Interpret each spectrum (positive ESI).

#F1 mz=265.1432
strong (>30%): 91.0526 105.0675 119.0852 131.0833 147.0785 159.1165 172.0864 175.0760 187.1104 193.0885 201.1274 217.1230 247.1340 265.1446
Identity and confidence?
Losses from the precursor: CH2O2 + H2O to 201.1274, C6H10O4 to 119.0852. Low-mass fragments fit 159.1165 C12H15+, 119.0852 C9H11+. RT 142 s.

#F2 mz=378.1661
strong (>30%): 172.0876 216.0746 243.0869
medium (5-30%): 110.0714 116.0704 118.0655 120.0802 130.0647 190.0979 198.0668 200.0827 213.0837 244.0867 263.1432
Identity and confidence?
Ion formula probably C15H28N3O6S+. This spectrum alone may not be enough to confirm it. Confidence 0.54. RT 143 s.
Assigned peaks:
110.0714 C5H8N3+
116.0704 C5H10NO2+
118.0655 C8H8N+
120.0802 C8H10N+
130.0647 C9H8N+
172.0876 C12H12O+•
200.0827 C13H12O2+•
216.0746 C8H12N2O5+•
244.0867 C10H16N2O3S+•
263.1432 C14H21N3S+•
Candidates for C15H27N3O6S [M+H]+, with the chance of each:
0.22 Ile-Asp-Met, CCC(C)C(N)C(=O)NC(CC(=O)O)C(=O)NC(CCSC)C(=O)O
0.78 something else

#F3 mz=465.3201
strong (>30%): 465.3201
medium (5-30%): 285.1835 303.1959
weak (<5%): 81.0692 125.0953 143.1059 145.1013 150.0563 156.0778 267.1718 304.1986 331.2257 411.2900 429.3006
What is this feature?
[M+H]+ of C27H44O6; a weak lead is Ecdysone, CC(C(O)CCC(C)(C)O)C1CCC2(O)C3=CC(=O)C4CC(O)C(O)CC4(C)C3CCC12C or something close to it. Likely class: Steroids and steroid derivatives. Confidence 0.55. RT 163 s.
Assigned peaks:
81.0692 C6H9+
125.0953 C8H13O+
143.1059 C8H15O2+
145.1013 C11H13+
303.1959 C19H27O3+
331.2257 C21H31O3+
411.2900 C27H39O3+
429.3006 C27H41O4+
465.3201 C27H45O6+ (precursor)
Candidates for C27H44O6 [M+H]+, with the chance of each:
0.14 CC(C)(O)CCC(O)C(C)(O)C1CCC2C3=CC(=O)C4CC(O)C(O)CC4(C)C3CCC21C
0.05 Ecdysone, CC(C(O)CCC(C)(C)O)C1CCC2(O)C3=CC(=O)C4CC(O)C(O)CC4(C)C3CCC12C
0.03 2-Deoxy-20-hydroxyecdysone, CC(C)(O)CCC(O)C(C)(O)C1CCC2(O)C3=CC(=O)C4CC(O)CCC4(C)C3CCC12C
0.78 something else

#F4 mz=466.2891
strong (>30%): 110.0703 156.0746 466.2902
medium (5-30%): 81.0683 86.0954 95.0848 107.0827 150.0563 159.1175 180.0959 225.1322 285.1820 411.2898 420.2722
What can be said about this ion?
Low-mass fragments fit 110.0703 C5H8N3+, 95.0848 C7H11+, 86.0954 C5H12N+. Commonly read as 110.0703 (histidine immonium), 86.0954 (leucine or isoleucine immonium), though other structures fit. RT 164 s.

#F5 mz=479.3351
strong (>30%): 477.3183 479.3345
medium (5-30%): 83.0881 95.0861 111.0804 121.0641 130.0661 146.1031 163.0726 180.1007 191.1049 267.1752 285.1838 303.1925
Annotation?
Low-mass fragments fit 111.0804 C7H11O+, 95.0861 C7H11+. RT 170 s.

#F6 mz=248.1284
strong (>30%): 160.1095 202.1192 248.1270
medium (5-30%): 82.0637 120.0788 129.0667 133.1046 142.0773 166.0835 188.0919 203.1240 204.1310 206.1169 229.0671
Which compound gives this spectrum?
Ion formula probably C14H18NO3+. RT 180 s.

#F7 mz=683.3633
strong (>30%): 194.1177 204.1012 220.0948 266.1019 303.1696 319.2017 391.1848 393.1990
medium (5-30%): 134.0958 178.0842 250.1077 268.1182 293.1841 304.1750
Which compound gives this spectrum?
Low-mass fragments fit 134.0958 C9H12N+. RT 183 s.

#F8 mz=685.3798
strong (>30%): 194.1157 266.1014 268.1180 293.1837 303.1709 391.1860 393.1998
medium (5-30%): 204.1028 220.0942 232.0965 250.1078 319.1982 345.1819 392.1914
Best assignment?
Unassigned. RT 185 s.

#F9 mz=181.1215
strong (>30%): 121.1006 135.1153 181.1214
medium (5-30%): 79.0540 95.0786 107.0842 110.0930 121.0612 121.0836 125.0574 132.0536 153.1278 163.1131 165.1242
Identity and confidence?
C11H17O2+; most likely C11H16O2 as [M+H]+. No structure assigned. RT 195 s.

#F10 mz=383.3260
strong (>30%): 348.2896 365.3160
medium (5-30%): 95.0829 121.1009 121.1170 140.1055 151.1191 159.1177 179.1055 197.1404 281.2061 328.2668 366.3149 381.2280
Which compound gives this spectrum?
Ion formula probably C22H43N2O3+. Confidence 0.80. RT 196 s.
Assigned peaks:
121.1009 C9H13+
140.1055 C8H14NO+
179.1055 C11H15O2+
348.2896 C22H38NO2+
365.3160 C22H41N2O2+

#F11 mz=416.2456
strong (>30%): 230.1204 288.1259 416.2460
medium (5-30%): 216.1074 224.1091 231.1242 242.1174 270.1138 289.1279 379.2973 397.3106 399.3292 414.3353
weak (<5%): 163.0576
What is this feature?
Ion formula probably C21H38NO5S+. This spectrum alone may not be enough to confirm it. Confidence 0.73. RT 198 s.
Assigned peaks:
163.0576 C10H11S+
224.1091 C12H18NOS+
230.1204 C11H20NO2S+
270.1138 C13H20NO3S+
288.1259 C13H22NO4S+
416.2460 C21H38NO5S+ (precursor)

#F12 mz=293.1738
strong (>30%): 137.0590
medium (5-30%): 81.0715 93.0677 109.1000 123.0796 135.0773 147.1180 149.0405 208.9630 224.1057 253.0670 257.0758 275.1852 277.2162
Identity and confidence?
C17H25O4+; most likely C17H24O4 as [M+H]+. No structure assigned. RT 202 s.

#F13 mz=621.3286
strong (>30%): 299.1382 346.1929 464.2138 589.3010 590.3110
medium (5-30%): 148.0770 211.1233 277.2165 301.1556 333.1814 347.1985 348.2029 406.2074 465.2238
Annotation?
Losses from the precursor: CH4O to 589.3010. RT 203 s.

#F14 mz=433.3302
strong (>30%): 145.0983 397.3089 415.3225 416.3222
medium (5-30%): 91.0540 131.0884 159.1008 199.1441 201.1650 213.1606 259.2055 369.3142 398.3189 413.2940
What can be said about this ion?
The ion is C27H45O4+. RT 217 s.

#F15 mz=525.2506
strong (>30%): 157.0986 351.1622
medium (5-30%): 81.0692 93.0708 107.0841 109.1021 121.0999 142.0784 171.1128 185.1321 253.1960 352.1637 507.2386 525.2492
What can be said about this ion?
Losses from the precursor: H2O to 507.2386. Low-mass fragments fit 121.0999 C9H13+, 81.0692 C6H9+. RT 221 s.

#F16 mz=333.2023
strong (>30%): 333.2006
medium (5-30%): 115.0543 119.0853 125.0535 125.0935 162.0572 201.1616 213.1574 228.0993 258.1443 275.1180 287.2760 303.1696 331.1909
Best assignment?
Ion formula probably C18H30NaO4+. This spectrum alone may not be enough to confirm it. RT 231 s.

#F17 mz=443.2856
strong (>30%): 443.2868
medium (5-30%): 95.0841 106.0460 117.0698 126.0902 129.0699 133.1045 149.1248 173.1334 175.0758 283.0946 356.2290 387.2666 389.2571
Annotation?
The ion is C24H40N2NaO4+. This ion alone may not settle the call. RT 232 s.

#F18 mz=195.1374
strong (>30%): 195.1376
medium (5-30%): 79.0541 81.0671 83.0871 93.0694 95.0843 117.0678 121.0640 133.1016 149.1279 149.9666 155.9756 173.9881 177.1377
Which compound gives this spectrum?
The ion is C12H19O2+. RT 249 s.

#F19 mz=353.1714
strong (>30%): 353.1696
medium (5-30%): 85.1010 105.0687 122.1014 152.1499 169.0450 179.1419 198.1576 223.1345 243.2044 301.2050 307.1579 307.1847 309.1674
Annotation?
The ion is C20H26NaO4+. This ion alone may not settle the call. RT 259 s.

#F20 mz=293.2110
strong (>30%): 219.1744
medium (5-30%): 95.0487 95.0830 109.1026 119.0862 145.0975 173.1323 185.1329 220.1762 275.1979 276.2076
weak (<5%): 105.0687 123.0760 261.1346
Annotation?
C18H29O3+; most likely C18H28O3 as [M+H]+. No structure assigned. Confidence 0.74. RT 275 s.
Assigned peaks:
95.0487 C6H7O+
105.0687 C8H9+
173.1323 C13H17+
219.1744 C15H23O+
275.1979 C18H27O2+

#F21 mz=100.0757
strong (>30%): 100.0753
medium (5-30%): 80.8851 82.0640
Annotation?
Ion formula probably C5H10NO+. May be an in-source fragment. RT 275 s.

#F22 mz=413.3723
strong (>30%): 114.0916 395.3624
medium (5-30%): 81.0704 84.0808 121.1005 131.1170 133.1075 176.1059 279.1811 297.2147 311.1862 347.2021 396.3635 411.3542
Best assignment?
C24H49N2O3+; most likely C24H48N2O3 as [M+H]+. No structure assigned. Confidence 0.83. RT 281 s.
Assigned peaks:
81.0704 C6H9+
84.0808 C5H10N+
114.0916 C6H12NO+
121.1005 C9H13+
131.1170 C6H15N2O+
176.1059 C11H14NO+
395.3624 C24H47N2O2+
Candidates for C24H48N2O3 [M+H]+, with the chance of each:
0.11 CCCCCCCCCCCCCCCC(O)CC(=O)NCCCCNC(C)=O (in silico)
0.89 something else

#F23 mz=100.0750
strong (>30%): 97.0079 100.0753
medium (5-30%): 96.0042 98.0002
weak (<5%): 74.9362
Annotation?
Ion formula probably C5H10NO+. RT 374 s.

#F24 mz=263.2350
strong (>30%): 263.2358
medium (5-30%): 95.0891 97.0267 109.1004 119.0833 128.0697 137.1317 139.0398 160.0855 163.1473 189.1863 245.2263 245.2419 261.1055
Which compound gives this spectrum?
The ion is C18H31O+. This scan alone may not settle the call. RT 392 s.

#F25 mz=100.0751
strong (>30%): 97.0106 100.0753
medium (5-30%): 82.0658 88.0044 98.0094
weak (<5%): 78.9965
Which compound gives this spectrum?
Ion formula probably C5H10NO+. This ion alone may not settle the call. RT 448 s.

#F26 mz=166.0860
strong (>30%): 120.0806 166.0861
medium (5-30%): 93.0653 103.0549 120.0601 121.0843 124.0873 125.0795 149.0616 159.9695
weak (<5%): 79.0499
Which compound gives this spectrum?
C9H12NO2+; most likely C9H11NO2 as [M+H]+. No structure assigned. This scan alone may not settle the call. Confidence 0.79. RT 458 s.
Assigned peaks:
120.0806 C8H10N+
166.0861 C9H12NO2+ (precursor)
Candidates, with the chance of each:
0.22 Phenylalanine, NC(Cc1ccccc1)C(=O)O as [M+H]+
0.03 Cinnamic acid, O=C(O)C=Cc1ccccc1 as [M+NH4]+
0.75 something else

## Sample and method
Source: Homo sapiens
Instrument: maXis
Method: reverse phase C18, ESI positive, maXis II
Material: feces
Extract: methanol-water (1:1)
Clinical group: healthy
Dataset: twin study
